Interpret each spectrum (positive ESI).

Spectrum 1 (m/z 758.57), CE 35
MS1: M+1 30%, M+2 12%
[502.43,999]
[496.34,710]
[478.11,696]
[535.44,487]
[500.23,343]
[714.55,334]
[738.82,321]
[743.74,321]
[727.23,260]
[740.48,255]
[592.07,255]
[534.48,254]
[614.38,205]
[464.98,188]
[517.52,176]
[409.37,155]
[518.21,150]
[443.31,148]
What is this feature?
Best ion formula, uncertain: C42H81NO8P+. Observed at 44.9 min.

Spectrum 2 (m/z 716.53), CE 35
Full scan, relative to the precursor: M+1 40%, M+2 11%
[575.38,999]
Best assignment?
Best ion formula, uncertain: C39H75NO8P+. A better scan would help confirm this. Observed at 45.2 min.

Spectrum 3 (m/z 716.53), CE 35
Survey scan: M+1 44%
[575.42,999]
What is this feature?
Best ion formula, uncertain: C39H75NO8P+. A better scan would help confirm this. Observed at 45.0 min.

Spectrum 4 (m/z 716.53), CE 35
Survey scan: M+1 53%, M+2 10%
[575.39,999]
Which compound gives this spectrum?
Best ion formula, uncertain: C39H75NO8P+. A better scan would help confirm this. Observed at 45.2 min.

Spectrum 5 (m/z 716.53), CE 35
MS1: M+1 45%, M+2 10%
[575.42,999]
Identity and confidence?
Best ion formula, uncertain: C39H75NO8P+. A better scan would help confirm this. Observed at 45.1 min.

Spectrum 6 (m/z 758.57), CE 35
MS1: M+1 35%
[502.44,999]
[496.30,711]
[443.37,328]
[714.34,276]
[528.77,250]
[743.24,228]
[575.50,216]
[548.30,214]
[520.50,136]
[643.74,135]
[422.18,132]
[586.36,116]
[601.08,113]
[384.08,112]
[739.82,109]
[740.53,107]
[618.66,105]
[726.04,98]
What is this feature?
A weak lead: PC 34:2, C42H80NO8P, [M+H]+. Observed at 44.7 min.

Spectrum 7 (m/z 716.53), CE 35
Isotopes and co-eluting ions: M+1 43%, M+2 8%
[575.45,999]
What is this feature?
Best ion formula, uncertain: C39H75NO8P+. A better scan would help confirm this. Observed at 45.1 min.

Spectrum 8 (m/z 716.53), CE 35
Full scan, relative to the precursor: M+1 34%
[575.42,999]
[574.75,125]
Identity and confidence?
Best ion formula, uncertain: C39H75NO8P+. A better scan would help confirm this. Observed at 45.1 min.

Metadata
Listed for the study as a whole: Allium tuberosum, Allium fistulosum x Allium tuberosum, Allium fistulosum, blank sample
Mass spectrometer: LTQ-FT (Thermo Fisher Scientific)
Sample metadata: cultivar: Nakamidori; organism: Allium fistulosum x Allium tuberosum; tissue: leaf
Dataset: Comaparaive metabolite analysis of three Allium species
